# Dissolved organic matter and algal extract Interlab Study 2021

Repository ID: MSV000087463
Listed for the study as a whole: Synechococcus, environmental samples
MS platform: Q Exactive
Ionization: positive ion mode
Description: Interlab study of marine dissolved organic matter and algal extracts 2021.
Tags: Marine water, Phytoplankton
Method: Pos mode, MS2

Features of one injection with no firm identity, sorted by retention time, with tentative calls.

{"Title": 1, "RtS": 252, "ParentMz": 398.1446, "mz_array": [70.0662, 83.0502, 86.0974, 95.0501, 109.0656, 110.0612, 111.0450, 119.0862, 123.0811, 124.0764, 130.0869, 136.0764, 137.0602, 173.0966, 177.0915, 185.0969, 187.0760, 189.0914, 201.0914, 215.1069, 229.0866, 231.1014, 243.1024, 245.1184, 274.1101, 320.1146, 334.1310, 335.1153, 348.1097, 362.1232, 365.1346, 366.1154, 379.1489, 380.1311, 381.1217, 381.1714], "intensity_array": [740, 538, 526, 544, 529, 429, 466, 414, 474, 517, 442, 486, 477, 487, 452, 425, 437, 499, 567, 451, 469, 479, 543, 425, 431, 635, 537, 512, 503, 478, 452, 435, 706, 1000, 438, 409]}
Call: Best ion formula, uncertain: C18H24NO9+.
Peak assignments: 381.1217: C18H21O9+ | 348.1097: C17H18NO7+ | 335.1153: C17H19O7+ | 334.1310: C17H20NO6+ | 320.1146: C16H18NO6+ | 274.1101: C15H16NO4+ | 245.1184: C15H17O3+ | 243.1024: C15H15O3+ | 229.0866: C14H13O3+ | 201.0914: C13H13O2+ | 189.0914: C12H13O2+ | 187.0760: C12H11O2+ | 185.0969: C13H13O+ | 177.0915: C11H13O2+ | 173.0966: C12H13O+ | 137.0602: C8H9O2+ | 119.0862: C9H11+ | 111.0450: C6H7O2+ | 109.0656: C7H9O+ | 95.0501: C6H7O+ | 83.0502: C5H7O+

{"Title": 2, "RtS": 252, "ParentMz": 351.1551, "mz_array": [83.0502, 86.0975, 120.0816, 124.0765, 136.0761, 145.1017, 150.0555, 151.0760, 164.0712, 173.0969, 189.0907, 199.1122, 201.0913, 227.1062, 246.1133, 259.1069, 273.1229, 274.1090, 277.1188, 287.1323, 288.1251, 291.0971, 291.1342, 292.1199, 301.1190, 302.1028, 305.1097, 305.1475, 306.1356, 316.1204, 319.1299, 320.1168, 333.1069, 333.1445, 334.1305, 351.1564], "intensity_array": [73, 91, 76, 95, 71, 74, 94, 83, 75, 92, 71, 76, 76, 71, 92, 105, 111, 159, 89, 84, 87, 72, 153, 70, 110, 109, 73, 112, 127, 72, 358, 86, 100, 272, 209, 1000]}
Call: Composition C17H23N2O6+; not identified further.
Peak assignments: 351.1564: C17H23N2O6+ (precursor) | 334.1305: C17H20NO6+ | 316.1204: C17H18NO5+ | 306.1356: C16H20NO5+ | 292.1199: C15H18NO5+ | 288.1251: C16H18NO4+ | 274.1090: C15H16NO4+ | 273.1229: C12H19NO6+• | 259.1069: C11H17NO6+• | 246.1133: C14H16NO3+ | 199.1122: C14H15O+ | 173.0969: C12H13O+ | 164.0712: C9H10NO2+ | 151.0760: C9H11O2+ | 150.0555: C8H8NO2+ | 136.0761: C8H10NO+ | 124.0765: C7H10NO+ | 120.0816: C8H10N+ | 86.0975: C5H12N+ | 83.0502: C5H7O+

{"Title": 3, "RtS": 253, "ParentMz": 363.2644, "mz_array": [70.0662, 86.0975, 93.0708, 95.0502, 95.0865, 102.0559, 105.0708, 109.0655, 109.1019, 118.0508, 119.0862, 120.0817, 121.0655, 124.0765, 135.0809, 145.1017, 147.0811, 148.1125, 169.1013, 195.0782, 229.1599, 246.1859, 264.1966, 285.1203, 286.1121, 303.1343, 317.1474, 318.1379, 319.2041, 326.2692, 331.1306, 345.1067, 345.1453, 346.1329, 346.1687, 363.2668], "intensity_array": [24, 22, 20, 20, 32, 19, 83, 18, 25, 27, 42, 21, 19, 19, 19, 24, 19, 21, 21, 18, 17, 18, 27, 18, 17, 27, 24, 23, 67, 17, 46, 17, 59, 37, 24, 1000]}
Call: Small ions: 147.0811 C10H11O+, 124.0765 C7H10NO+, 121.0655 C8H9O+, 120.0817 C8H10N+, 119.0862 C9H11+, 118.0508 C4H8NO3+, 109.1019 C8H13+, 109.0655 C7H9O+, 105.0708 C8H9+, 102.0559 C4H8NO2+, 95.0865 C7H11+, 95.0502 C6H7O+, 93.0708 C7H9+. Commonly read as 120.0817 (phenylalanine immonium), though other structures fit.

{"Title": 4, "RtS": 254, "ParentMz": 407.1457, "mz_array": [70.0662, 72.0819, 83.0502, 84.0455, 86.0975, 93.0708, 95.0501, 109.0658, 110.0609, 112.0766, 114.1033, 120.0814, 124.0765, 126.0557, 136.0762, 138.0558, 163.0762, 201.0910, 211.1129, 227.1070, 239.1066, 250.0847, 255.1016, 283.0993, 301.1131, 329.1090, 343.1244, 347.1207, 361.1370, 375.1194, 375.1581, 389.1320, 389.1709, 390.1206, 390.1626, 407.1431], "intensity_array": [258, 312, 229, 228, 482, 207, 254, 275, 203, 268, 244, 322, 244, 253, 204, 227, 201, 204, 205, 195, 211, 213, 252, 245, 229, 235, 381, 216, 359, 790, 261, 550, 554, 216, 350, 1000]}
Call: Small ions: 138.0558 C7H8NO2+, 136.0762 C8H10NO+, 126.0557 C6H8NO2+, 124.0765 C7H10NO+, 120.0814 C8H10N+, 114.1033 C5H12N3+, 112.0766 C6H10NO+, 110.0609 C6H8NO+, 109.0658 C7H9O+, 95.0501 C6H7O+, 93.0708 C7H9+, 86.0975 C5H12N+, 83.0502 C5H7O+. Commonly read as 136.0762 (tyrosine immonium), 120.0814 (phenylalanine immonium), 86.0975 (leucine or isoleucine immonium), though other structures fit.

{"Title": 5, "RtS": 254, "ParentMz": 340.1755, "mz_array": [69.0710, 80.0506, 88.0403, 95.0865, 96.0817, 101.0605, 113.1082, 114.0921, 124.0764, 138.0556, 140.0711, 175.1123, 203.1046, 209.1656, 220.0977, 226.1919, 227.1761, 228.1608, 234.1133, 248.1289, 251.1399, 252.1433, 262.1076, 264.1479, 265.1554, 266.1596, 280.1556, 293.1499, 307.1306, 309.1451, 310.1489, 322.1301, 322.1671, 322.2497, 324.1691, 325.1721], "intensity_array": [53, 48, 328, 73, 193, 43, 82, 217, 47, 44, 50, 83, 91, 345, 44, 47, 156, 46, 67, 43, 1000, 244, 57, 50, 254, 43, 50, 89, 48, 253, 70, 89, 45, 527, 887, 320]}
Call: Composition C17H26NO6+; not identified further. This scan alone may not settle the call.

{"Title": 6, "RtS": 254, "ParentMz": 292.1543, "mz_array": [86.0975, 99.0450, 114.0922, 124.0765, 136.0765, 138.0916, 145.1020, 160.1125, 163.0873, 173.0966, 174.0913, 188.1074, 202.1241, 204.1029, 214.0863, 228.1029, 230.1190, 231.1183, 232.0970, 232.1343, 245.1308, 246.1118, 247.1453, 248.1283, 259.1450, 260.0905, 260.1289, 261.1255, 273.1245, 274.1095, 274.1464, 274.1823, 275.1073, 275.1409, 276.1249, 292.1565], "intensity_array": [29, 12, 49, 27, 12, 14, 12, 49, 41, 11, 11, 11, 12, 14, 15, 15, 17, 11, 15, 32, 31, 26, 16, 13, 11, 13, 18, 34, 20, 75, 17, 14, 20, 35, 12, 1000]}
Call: Composition C16H22NO4+; not identified further. Another ion of the same compound would help confirm this.
Peak assignments: 292.1565: C16H22NO4+ (precursor) | 276.1249: C15H18NO4+ | 274.1464: C16H20NO3+ | 260.1289: C15H18NO3+ | 232.1343: C14H18NO2+ | 230.1190: C14H16NO2+ | 228.1029: C14H14NO2+ | 204.1029: C12H14NO2+ | 202.1241: C13H16NO+ | 188.1074: C12H14NO+ | 173.0966: C12H13O+ | 160.1125: C11H14N+ | 138.0916: C8H12NO+ | 136.0765: C8H10NO+ | 124.0765: C7H10NO+ | 114.0922: C6H12NO+ | 99.0450: C5H7O2+ | 86.0975: C5H12N+

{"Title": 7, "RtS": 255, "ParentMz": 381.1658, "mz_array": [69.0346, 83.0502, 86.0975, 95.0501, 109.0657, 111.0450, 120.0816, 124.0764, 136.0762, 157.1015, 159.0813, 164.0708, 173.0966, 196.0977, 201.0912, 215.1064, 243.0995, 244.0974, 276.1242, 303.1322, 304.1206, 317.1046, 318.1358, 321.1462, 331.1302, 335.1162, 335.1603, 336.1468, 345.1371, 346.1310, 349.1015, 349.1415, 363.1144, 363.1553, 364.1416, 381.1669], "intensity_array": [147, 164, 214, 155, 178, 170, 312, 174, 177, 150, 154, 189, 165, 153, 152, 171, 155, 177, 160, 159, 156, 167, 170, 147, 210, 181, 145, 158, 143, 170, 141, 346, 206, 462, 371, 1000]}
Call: Ion C18H25N2O7+, likely [M+H]+ of C18H24N2O7; structure open.
Peak assignments: 381.1669: C18H25N2O7+ (precursor) | 364.1416: C18H22NO7+ | 349.1415: C17H21N2O6+ | 346.1310: C18H20NO6+ | 336.1468: C17H22NO6+ | 331.1302: C17H19N2O5+ | 321.1462: C16H21N2O5+ | 318.1358: C17H20NO5+ | 317.1046: C17H17O6+ | 304.1206: C16H18NO5+ | 276.1242: C15H18NO4+ | 243.0995: C10H15N2O5+ | 196.0977: C10H14NO3+ | 173.0966: C12H13O+ | 164.0708: C9H10NO2+ | 159.0813: C11H11O+ | 157.1015: C12H13+ | 136.0762: C8H10NO+ | 124.0764: C7H10NO+ | 120.0816: C8H10N+ | 111.0450: C6H7O2+ | 109.0657: C7H9O+ | 95.0501: C6H7O+ | 86.0975: C5H12N+ | 83.0502: C5H7O+ | 69.0346: C4H5O+

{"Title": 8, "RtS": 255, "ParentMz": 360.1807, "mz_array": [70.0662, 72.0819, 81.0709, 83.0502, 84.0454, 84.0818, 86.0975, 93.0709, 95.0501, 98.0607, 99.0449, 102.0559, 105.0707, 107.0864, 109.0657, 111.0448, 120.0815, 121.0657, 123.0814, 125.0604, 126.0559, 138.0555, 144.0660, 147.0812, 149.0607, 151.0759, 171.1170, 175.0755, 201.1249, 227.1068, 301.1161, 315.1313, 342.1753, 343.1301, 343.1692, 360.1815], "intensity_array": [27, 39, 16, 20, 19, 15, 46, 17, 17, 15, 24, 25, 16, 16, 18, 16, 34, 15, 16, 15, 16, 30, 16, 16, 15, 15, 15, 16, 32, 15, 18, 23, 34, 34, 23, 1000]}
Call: Best ion formula, uncertain: C20H26NO5+.
Peak assignments: 360.1815: C20H26NO5+ (precursor) | 175.0755: C11H11O2+ | 171.1170: C13H15+ | 151.0759: C9H11O2+ | 149.0607: C9H9O2+ | 147.0812: C10H11O+ | 144.0660: C6H10NO3+ | 138.0555: C7H8NO2+ | 126.0559: C6H8NO2+ | 125.0604: C7H9O2+ | 121.0657: C8H9O+ | 120.0815: C8H10N+ | 111.0448: C6H7O2+ | 109.0657: C7H9O+ | 107.0864: C8H11+ | 105.0707: C8H9+ | 102.0559: C4H8NO2+ | 99.0449: C5H7O2+ | 98.0607: C5H8NO+ | 95.0501: C6H7O+ | 93.0709: C7H9+ | 86.0975: C5H12N+ | 84.0818: C5H10N+ | 84.0454: C4H6NO+ | 83.0502: C5H7O+ | 81.0709: C6H9+ | 72.0819: C4H10N+ | 70.0662: C4H8N+

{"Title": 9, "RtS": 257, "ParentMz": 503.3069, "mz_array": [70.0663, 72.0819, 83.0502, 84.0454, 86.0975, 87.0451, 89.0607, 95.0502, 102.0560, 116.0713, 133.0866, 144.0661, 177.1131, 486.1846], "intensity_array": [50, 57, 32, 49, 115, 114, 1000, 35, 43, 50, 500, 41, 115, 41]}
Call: Small ions: 116.0713 C5H10NO2+, 89.0607 C4H9O2+, 86.0975 C5H12N+. Commonly read as 89.0607 (polyethylene glycol unit), though other structures fit.

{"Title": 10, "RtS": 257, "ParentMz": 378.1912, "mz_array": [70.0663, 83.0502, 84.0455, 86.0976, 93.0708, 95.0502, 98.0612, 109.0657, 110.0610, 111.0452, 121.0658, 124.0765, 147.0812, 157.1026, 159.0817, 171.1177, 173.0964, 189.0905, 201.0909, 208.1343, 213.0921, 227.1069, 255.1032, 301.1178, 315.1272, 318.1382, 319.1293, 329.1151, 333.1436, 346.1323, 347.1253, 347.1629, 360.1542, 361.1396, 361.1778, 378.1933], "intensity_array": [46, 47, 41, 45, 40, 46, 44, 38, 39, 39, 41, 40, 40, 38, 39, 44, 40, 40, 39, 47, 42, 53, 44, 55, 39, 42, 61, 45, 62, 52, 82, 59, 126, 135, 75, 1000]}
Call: Best ion formula, uncertain: C20H28NO6+.
Peak assignments: 378.1933: C20H28NO6+ (precursor) | 213.0921: C14H13O2+ | 208.1343: C12H18NO2+ | 173.0964: C12H13O+ | 171.1177: C13H15+ | 159.0817: C11H11O+ | 157.1026: C12H13+ | 147.0812: C10H11O+ | 124.0765: C7H10NO+ | 121.0658: C8H9O+ | 111.0452: C6H7O2+ | 110.0610: C6H8NO+ | 109.0657: C7H9O+ | 98.0612: C5H8NO+ | 95.0502: C6H7O+ | 93.0708: C7H9+ | 86.0976: C5H12N+ | 84.0455: C4H6NO+ | 83.0502: C5H7O+ | 70.0663: C4H8N+
Candidates for C20H24O6 [M+NH4]+, with the chance of each: Multigilin, C=C1C(=O)OC2C(O)C(C)C3C=CC(=O)C3(C)C(OC(=O)C(C)=CC)C12: 0.04 | Fastigilin C, C=C1C(=O)OC2C(O)C(C)C3C=CC(=O)C3(C)C(OC(=O)C=C(C)C)C12: 0.04 | C=C1C(=O)OC2C1C(O)C(OC(=O)C(C)=CC)C(C)C1C(=O)C=C(C)C21: 0.03 | not listed: 0.89

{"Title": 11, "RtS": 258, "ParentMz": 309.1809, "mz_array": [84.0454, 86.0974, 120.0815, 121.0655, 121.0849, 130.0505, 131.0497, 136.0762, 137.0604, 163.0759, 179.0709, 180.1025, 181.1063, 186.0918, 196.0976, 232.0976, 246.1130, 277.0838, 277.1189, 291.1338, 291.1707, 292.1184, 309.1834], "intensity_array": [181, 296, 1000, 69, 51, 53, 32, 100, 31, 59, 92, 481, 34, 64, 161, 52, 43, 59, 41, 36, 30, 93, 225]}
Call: Ion C16H25N2O4+, likely [M+H]+ of C16H24N2O4; structure open. Class: Carboxylic acids and derivatives. This scan alone may not settle the call.
Peak assignments: 309.1834: C16H25N2O4+ (precursor) | 232.0976: C13H14NO3+ | 196.0976: C10H14NO3+ | 180.1025: C10H14NO2+ | 179.0709: C10H11O3+ | 163.0759: C10H11O2+ | 136.0762: C8H10NO+ | 130.0505: C5H8NO3+ | 121.0655: C8H9O+ | 120.0815: C8H10N+ | 86.0974: C5H12N+ | 84.0454: C4H6NO+

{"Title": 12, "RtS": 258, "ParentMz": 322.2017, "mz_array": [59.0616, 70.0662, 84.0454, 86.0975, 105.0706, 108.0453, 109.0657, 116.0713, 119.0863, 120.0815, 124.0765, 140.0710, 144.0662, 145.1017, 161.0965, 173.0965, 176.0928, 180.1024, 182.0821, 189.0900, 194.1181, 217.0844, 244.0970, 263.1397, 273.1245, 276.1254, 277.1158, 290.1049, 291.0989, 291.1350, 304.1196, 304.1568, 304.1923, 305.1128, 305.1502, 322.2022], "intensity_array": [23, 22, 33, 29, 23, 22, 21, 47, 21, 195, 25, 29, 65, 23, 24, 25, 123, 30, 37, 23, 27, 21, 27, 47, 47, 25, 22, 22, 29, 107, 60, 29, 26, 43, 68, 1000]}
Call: Best ion formula, uncertain: C18H28NO4+.
Peak assignments: 322.2022: C18H28NO4+ (precursor) | 304.1923: C18H26NO3+ | 194.1181: C11H16NO2+ | 182.0821: C9H12NO3+ | 180.1024: C10H14NO2+ | 176.0928: C7H14NO4+ | 173.0965: C12H13O+ | 161.0965: C11H13O+ | 144.0662: C6H10NO3+ | 140.0710: C7H10NO2+ | 124.0765: C7H10NO+ | 120.0815: C8H10N+ | 119.0863: C9H11+ | 116.0713: C5H10NO2+ | 109.0657: C7H9O+ | 108.0453: C6H6NO+ | 105.0706: C8H9+ | 86.0975: C5H12N+ | 84.0454: C4H6NO+ | 70.0662: C4H8N+

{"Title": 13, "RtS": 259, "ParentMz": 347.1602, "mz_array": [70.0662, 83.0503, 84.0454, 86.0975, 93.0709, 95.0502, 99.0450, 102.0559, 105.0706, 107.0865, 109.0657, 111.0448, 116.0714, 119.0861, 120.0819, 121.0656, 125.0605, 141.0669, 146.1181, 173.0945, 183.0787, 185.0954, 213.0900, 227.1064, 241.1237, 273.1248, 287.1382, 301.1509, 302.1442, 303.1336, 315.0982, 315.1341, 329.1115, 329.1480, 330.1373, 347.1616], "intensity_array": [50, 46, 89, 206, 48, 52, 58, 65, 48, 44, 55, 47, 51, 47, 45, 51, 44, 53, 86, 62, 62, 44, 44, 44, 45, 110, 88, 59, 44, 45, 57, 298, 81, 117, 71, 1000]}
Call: Best ion formula, uncertain: C18H23N2O5+.
Peak assignments: 347.1616: C18H23N2O5+ (precursor) | 273.1248: C15H17N2O3+ | 241.1237: C16H17O2+ | 146.1181: C7H16NO2+ | 141.0669: C6H9N2O2+ | 125.0605: C7H9O2+ | 121.0656: C8H9O+ | 120.0819: C8H10N+ | 119.0861: C9H11+ | 116.0714: C5H10NO2+ | 111.0448: C6H7O2+ | 109.0657: C7H9O+ | 107.0865: C8H11+ | 105.0706: C8H9+ | 102.0559: C4H8NO2+ | 99.0450: C5H7O2+ | 95.0502: C6H7O+ | 93.0709: C7H9+ | 86.0975: C5H12N+ | 84.0454: C4H6NO+ | 83.0503: C5H7O+ | 70.0662: C4H8N+

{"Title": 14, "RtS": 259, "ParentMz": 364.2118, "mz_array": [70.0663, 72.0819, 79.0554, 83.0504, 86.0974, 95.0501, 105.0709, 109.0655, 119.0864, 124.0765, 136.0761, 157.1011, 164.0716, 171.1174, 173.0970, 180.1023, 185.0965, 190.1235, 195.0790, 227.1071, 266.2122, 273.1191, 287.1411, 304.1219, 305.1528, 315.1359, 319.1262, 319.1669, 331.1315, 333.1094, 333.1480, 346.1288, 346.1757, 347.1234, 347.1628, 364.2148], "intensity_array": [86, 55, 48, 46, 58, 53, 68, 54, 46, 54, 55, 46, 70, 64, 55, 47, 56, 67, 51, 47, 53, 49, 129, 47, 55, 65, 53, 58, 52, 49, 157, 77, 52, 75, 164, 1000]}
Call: Best ion formula, uncertain: C20H30NO5+.

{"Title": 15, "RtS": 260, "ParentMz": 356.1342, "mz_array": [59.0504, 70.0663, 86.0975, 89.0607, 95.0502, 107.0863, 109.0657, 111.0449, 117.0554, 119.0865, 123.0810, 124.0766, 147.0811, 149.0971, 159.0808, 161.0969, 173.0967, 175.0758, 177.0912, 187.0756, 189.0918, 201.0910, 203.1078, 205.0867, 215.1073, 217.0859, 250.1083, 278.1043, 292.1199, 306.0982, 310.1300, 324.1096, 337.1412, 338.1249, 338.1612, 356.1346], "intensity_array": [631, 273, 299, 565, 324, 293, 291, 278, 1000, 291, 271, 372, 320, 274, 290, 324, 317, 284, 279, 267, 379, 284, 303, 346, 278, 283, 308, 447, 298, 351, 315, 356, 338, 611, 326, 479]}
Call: Ion C16H22NO8+, likely [M+H]+ of C16H21NO8; structure open.
Peak assignments: 356.1346: C16H22NO8+ (precursor) | 338.1249: C16H20NO7+ | 324.1096: C15H18NO7+ | 310.1300: C15H20NO6+ | 306.0982: C15H16NO6+ | 292.1199: C15H18NO5+ | 278.1043: C14H16NO5+ | 250.1083: C13H16NO4+ | 215.1073: C14H15O2+ | 205.0867: C12H13O3+ | 203.1078: C13H15O2+ | 189.0918: C12H13O2+ | 187.0756: C12H11O2+ | 177.0912: C11H13O2+ | 175.0758: C11H11O2+ | 173.0967: C12H13O+ | 161.0969: C11H13O+ | 159.0808: C11H11O+ | 149.0971: C10H13O+ | 147.0811: C10H11O+ | 124.0766: C7H10NO+ | 119.0865: C9H11+ | 117.0554: C5H9O3+ | 111.0449: C6H7O2+ | 109.0657: C7H9O+ | 107.0863: C8H11+ | 95.0502: C6H7O+ | 89.0607: C4H9O2+ | 86.0975: C5H12N+ | 70.0663: C4H8N+ | 59.0504: C3H7O+

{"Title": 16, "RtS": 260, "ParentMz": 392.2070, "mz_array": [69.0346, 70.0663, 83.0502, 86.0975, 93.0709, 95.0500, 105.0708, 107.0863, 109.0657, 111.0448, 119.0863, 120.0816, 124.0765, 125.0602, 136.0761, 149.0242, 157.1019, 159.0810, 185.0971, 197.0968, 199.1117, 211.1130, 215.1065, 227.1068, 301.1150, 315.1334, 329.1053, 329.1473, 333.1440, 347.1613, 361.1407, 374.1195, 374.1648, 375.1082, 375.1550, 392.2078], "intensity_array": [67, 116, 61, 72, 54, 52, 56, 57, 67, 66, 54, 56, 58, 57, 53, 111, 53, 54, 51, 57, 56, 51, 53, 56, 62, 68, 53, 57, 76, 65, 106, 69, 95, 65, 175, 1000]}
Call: Best ion formula, uncertain: C21H30NO6+.
Peak assignments: 392.2078: C21H30NO6+ (precursor) | 211.1130: C15H15O+ | 197.0968: C14H13O+ | 185.0971: C13H13O+ | 159.0810: C11H11O+ | 157.1019: C12H13+ | 149.0242: C8H5O3+ | 136.0761: C8H10NO+ | 125.0602: C7H9O2+ | 124.0765: C7H10NO+ | 120.0816: C8H10N+ | 119.0863: C9H11+ | 111.0448: C6H7O2+ | 109.0657: C7H9O+ | 107.0863: C8H11+ | 105.0708: C8H9+ | 95.0500: C6H7O+ | 93.0709: C7H9+ | 86.0975: C5H12N+ | 83.0502: C5H7O+ | 70.0663: C4H8N+ | 69.0346: C4H5O+
